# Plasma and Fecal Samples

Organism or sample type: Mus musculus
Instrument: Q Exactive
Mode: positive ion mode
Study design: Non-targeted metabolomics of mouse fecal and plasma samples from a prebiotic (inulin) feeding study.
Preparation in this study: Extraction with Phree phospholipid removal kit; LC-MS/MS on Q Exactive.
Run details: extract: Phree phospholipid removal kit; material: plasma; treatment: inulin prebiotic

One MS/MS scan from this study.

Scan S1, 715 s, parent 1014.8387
83.086 6 C6H11+
85.102 28 C6H13+
87.045 11 C4H7O2+
89.060 100
97.102 9 C7H13+
99.117 3
111.117 5 C8H15+
117.091 7 C6H13O2+
131.107 21 C7H15O2+
147.102 5 C7H15O3+
341.342 15 C22H45O2+
399.384 12 C25H51O3+
Result: C55H116NO14+; most likely C55H112O14 as [M+NH4]+. No structure assigned.
Possible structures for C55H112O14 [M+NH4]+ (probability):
- CCCCCCCCCCCCCCCCCCOCCOCCOCC(C)OCC(C)OCC(C)OCC(C)OCC(C)OCC(C)OCC(C)OCC(C)OCC(C)OCC(C)OCC(C)O (in silico), p=10%
- not listed, p=90%
